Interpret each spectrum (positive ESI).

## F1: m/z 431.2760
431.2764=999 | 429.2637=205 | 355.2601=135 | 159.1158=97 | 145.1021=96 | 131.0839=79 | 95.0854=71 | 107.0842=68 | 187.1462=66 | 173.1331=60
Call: The ion is C24H40NaO5+. Likely class: Steroids and steroid derivatives. Confidence 0.98. Retention 335 s.

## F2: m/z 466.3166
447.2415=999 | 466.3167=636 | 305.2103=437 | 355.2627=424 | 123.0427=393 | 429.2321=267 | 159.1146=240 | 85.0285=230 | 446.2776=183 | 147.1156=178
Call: Small ions: 147.1156 C11H15+, 85.0285 C4H5O2+. Formula: undetermined. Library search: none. Retention 337 s.

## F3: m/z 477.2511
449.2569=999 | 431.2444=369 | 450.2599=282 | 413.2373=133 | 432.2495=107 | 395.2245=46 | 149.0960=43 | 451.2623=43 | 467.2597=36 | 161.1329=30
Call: Losses from the precursor: CO to 449.2569, CH2O2 to 431.2444. Formula: undetermined. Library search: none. Retention 356 s.

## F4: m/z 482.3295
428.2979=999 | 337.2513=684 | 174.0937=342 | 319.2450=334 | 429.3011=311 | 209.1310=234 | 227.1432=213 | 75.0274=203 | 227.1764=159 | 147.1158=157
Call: Losses from the precursor: 3 H2O to 428.2979. Tentatively CSCCNC(=O)CCC(C)C1CCC2C3C(O)CC4CC(O)CCC4(C)C3CC(O)C12C (C27H47NO4S, [M+H]+). Likely class: Steroids and steroid derivatives. Confidence 0.51. Retention 357 s.
Chance of each structure for C27H47NO4S [M+H]+: CSCCNC(=O)CCC(C)C1CCC2C3C(O)CC4CC(O)CCC4(C)C3CC(O)C12C 51%; CSCCNC(=O)CCC(C)C1CCC2C3C(O)C(O)C4CC(O)CCC4(C)C3CCC12C 9%; none of these 40%

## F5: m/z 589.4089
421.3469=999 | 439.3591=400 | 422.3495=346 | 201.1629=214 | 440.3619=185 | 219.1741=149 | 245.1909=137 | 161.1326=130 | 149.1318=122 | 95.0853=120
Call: Ion C35H57O7+, likely [M+H]+ of C35H56O7; structure open. Confidence 0.78. Retention 358 s.

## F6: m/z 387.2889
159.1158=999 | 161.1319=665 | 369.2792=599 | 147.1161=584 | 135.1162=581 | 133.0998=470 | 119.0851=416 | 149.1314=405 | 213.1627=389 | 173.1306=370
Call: Losses from the precursor: H2O to 369.2792. Likely COC(=O)CCC(C)C1CCC2C3C(O)C(O)C4CC(O)CCC4(C)C3CCC12C or a close isomer (C25H42O5, [M+H-2H2O]+). Likely class: Steroids and steroid derivatives. Confidence 0.82. Retention 366 s.
Chance of each structure: COC(=O)CCC(C)C1CCC2C3C(O)C(O)C4CC(O)CCC4(C)C3CCC12C as [M+H-2H2O]+ 23%; COC(=O)CCC(C)C1CCC2C3C(O)CC4(O)CC(O)CCC4(C)C3CCC12C as [M+H-2H2O]+ 8%; COC(=O)CCC(C)C1CCC2C3CC(=O)C4CC(O)CCC4(C)C3CCC12C as [M+H-H2O]+ 4%; none of these 65%

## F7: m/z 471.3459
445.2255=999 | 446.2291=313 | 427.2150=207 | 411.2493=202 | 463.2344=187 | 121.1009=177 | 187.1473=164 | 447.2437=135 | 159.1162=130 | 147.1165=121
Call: Small ions: 159.1162 C12H15+, 147.1165 C11H15+, 121.1009 C9H13+. Formula: undetermined. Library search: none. Retention 376 s.

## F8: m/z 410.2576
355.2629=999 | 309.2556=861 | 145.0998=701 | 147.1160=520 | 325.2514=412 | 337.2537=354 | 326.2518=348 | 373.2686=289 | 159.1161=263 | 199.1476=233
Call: Small ions: 159.1161 C12H15+, 147.1160 C11H15+. Formula: undetermined. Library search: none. Retention 376 s.

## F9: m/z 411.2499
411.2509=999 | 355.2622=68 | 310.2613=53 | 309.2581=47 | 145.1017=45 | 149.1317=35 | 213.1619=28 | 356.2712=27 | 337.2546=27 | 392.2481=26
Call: Ion formula probably C24H36NaO4+. Confidence 0.87. Retention 378 s.
Chance of each structure for C24H36O4 [M+Na]+: 3,12-Diketocholanic acid, CC(CCC(=O)O)C1CCC2C3CCC4CC(=O)CCC4(C)C3CC(=O)C12C 38%; 3,7-Diketocholanic acid, CC(CCC(=O)O)C1CCC2C3C(=O)CC4CC(=O)CCC4(C)C3CCC12C 9%; none of these 53%

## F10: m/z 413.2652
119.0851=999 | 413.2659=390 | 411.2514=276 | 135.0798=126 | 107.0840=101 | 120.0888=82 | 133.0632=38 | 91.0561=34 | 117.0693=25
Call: Tentatively 7alpha-hydroxy-3-oxo-5beta-cholan-24-oate, CC(CCC(=O)O)C1CCC2C3C(O)CC4CC(=O)CCC4(C)C3CCC12C or a related isomer (C24H38O4, [M+Na]+). Confidence 0.55. Retention 379 s.
Chance of each structure for C24H38O4 [M+Na]+: 7alpha-hydroxy-3-oxo-5beta-cholan-24-oate, CC(CCC(=O)O)C1CCC2C3C(O)CC4CC(=O)CCC4(C)C3CCC12C 26%; CC(CCC(=O)O)C1CCC2C3CC(=O)C4CC(O)CCC4(C)C3CCC12C 17%; Apocholic acid, CC(CCC(=O)O)C1CCC2=C3CCC4CC(O)CCC4(C)C3CC(O)C21C 13%; 3beta-Hydroxy-11-oxo-5beta-cholan-24-oic Acid, CC(CCC(=O)O)C1CCC2C3CCC4CC(O)CCC4(C)C3C(=O)CC12C 7%; none of these 37%

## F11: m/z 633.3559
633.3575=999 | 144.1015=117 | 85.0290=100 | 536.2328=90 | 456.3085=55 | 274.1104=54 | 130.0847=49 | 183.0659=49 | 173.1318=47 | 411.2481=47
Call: Small ions: 173.1318 C13H17+, 85.0290 C4H5O2+. Formula: undetermined. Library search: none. Retention 384 s.

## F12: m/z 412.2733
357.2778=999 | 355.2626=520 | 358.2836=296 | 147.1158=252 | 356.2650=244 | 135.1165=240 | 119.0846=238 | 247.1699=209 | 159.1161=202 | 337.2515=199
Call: Small ions: 159.1161 C12H15+, 147.1158 C11H15+, 135.1165 C10H15+, 119.0846 C9H11+. Formula: undetermined. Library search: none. Retention 393 s.

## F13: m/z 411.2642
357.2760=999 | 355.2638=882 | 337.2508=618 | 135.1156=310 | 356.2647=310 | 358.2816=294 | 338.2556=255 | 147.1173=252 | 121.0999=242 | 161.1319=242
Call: Small ions: 161.1319 C12H17+, 135.1156 C10H15+. Formula: undetermined. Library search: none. Retention 394 s.

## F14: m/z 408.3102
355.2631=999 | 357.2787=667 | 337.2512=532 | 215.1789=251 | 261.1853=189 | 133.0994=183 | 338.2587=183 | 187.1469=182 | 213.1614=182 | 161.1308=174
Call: Tentatively 7alpha-hydroxy-3-oxo-5beta-cholan-24-oate, CC(CCC(=O)O)C1CCC2C3C(O)CC4CC(=O)CCC4(C)C3CCC12C or a related isomer (C24H38O4, [M+NH4]+). Likely class: Steroids and steroid derivatives. Confidence 0.66. Retention 394 s.
Chance of each structure for C24H38O4 [M+NH4]+: 7alpha-hydroxy-3-oxo-5beta-cholan-24-oate, CC(CCC(=O)O)C1CCC2C3C(O)CC4CC(=O)CCC4(C)C3CCC12C 40%; 12alpha-hydroxy-3-oxo-5beta-cholan-24-oate, CC(CCC(=O)O)C1CCC2C3CCC4CC(=O)CCC4(C)C3CC(O)C12C 24%; 3beta-Hydroxy-11-oxo-5beta-cholan-24-oic Acid, CC(CCC(=O)O)C1CCC2C3CCC4CC(O)CCC4(C)C3C(=O)CC12C 6%; CC(CCC(=O)O)C1CCC2C3CC(=O)C4CC(O)CCC4(C)C3CCC12C 5%; none of these 25%

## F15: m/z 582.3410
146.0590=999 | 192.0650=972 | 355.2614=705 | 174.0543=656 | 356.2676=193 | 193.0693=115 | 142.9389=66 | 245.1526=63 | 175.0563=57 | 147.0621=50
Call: Ion C34H48NO7+, likely [M+H]+ of C34H47NO7; structure open. This scan alone may not settle the call. Confidence 0.87. Retention 399 s.
Chance of each structure for C34H47NO7 [M+H]+: CC(CCC(=O)O)C1CCC2C3C(O)CC4CC(OC(=O)CC5C(=O)Nc6ccccc65)CCC4(C)C3CC(O)C12C (in silico) 18%; none of these 82%

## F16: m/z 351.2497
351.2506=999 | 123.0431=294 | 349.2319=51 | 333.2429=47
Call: A weak lead: FA 18:1;O2 methyl ester, C19H36O4, [M+Na]+. Another ion of the same compound would help confirm this. Confidence 0.54. Retention 418 s.

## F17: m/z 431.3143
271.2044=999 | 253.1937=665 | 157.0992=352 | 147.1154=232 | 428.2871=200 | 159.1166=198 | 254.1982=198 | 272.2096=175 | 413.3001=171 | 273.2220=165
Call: Ion C27H43O4+, likely [M+H]+ of C27H42O4; structure open. Likely class: Steroids and steroid derivatives. This scan alone may not settle the call. Confidence 0.79. Retention 433 s.
Chance of each structure for C27H42O4 [M+H]+: Isonarthogenin, CC1C2C(CC3C4CC=C5CC(O)CCC5(C)C4CCC32C)OC12CCC(CO)CO2 5%; CC1C2C(CC3C4CCC5CC(O)CCC5(C)C4C=CC32C)OC12CCC(C)(O)CO2 5%; CC(C=O)CCC1(O)OC2CC3C4CC=C5CC(O)CCC5(C)C4CCC3(C)C2C1C 3%; Nuatigenin, CC1C2C(CC3C4CC=C5CC(O)CCC5(C)C4CCC32C)OC12CCC(C)(CO)O2 3%; CC(CCC1OC2CC3C4CC=C5CC(O)CCC5(C)C4CCC3(C)C2C1C)C(=O)O 3%; none of these 81%

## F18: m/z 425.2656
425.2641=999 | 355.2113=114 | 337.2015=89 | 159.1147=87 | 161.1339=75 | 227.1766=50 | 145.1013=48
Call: Ion formula probably C25H38NaO4+. This scan alone may not settle the call. Retention 435 s.

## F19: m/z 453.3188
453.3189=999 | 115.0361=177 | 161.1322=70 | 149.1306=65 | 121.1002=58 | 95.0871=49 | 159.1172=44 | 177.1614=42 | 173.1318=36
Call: Ion C24H46NaO6+, likely [M+Na]+ of C24H46O6; structure open. This scan alone may not settle the call. Confidence 0.85. Retention 438 s.

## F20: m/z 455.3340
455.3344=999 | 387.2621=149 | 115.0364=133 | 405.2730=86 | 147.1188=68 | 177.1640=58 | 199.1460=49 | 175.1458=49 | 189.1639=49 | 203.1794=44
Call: Ion C24H48NaO6+, likely [M+Na]+ of C24H48O6; structure open. This scan alone may not settle the call. Confidence 0.77. Retention 463 s.

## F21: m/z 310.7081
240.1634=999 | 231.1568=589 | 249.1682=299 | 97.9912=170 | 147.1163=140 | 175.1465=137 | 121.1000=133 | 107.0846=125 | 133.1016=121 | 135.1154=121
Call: Small ions: 107.0846 C8H11+. Formula: undetermined. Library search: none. Retention 464 s.

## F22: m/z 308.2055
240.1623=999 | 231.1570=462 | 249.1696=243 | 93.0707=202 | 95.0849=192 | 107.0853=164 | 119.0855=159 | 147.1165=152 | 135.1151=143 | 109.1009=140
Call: Small ions: 147.1165 C11H15+, 119.0855 C9H11+, 109.1009 C8H13+, 107.0853 C8H11+, 95.0849 C7H11+. Formula: undetermined. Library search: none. Retention 465 s.

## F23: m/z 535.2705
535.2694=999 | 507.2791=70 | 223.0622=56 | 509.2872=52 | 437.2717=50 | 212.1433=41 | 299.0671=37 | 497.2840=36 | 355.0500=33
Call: Likely siloxane background ion. This scan alone may not settle the call. Confidence 0.92. Retention 531 s.

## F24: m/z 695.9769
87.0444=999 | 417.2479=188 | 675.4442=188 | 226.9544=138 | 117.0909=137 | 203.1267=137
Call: Small ions: 117.0909 C6H13O2+, 87.0444 C4H7O2+. Formula: undetermined. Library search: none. Retention 586 s.

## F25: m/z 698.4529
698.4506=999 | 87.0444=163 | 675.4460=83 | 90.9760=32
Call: Likely siloxane background ion. This scan alone may not settle the call. Confidence 0.93. Retention 588 s.

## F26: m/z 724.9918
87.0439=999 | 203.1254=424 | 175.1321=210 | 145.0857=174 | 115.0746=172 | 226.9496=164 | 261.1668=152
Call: Small ions: 145.0857 C7H13O3+, 87.0439 C4H7O2+. Formula: undetermined. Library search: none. Retention 597 s.

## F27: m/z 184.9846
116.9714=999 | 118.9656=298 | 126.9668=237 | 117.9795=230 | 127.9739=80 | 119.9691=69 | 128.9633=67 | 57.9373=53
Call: Likely inorganic or metal-containing ion. Confidence 0.80. Retention 633 s.

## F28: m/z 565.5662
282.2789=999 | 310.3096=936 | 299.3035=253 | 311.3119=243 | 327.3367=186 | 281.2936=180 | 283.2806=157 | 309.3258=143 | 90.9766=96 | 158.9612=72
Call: Likely N-[2-(hexadecanoylamino)ethyl]octadecanamide, CCCCCCCCCCCCCCCCCC(=O)NCCNC(=O)CCCCCCCCCCCCCCC or a close isomer (C36H72N2O2, [M+H]+). Confidence 0.73. Retention 639 s.
Chance of each structure for C36H72N2O2 [M+H]+: N-[2-(hexadecanoylamino)ethyl]octadecanamide, CCCCCCCCCCCCCCCCCC(=O)NCCNC(=O)CCCCCCCCCCCCCCC 73%; none of these 27%

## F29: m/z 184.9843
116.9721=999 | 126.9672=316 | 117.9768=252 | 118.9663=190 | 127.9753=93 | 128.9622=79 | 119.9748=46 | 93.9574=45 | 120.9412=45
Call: Likely inorganic or metal-containing ion. Confidence 0.80. Retention 665 s.

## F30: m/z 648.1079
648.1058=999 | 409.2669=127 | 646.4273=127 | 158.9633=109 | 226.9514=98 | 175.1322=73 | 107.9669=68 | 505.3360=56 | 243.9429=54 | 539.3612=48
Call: Likely inorganic or metal-containing ion. This scan alone may not settle the call. Confidence 0.73. Retention 688 s.

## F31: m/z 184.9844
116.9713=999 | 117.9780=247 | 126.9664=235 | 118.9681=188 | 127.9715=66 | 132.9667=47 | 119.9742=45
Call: Likely inorganic or metal-containing ion. Confidence 0.80. Retention 697 s.

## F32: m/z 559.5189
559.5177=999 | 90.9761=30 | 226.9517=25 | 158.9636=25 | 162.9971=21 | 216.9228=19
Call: Likely inorganic or metal-containing ion. Confidence 0.80. Retention 710 s.

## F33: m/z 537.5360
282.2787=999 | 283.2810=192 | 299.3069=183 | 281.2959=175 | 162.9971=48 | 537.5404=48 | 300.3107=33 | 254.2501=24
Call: Tentatively N-[2-(hexadecanoylamino)ethyl]hexadecanamide, CCCCCCCCCCCCCCCC(=O)NCCNC(=O)CCCCCCCCCCCCCCC or a related isomer (C34H68N2O2, [M+H]+). This scan alone may not settle the call. Confidence 0.57. Retention 713 s.
Chance of each structure for C34H68N2O2 [M+H]+: N-[2-(hexadecanoylamino)ethyl]hexadecanamide, CCCCCCCCCCCCCCCC(=O)NCCNC(=O)CCCCCCCCCCCCCCC 57%; none of these 43%

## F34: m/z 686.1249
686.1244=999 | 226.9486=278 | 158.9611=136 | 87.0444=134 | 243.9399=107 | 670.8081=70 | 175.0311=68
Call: Likely inorganic or metal-containing ion. Confidence 0.80. Retention 716 s.

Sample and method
Species: Mus musculus
MS platform: maXis
Preparation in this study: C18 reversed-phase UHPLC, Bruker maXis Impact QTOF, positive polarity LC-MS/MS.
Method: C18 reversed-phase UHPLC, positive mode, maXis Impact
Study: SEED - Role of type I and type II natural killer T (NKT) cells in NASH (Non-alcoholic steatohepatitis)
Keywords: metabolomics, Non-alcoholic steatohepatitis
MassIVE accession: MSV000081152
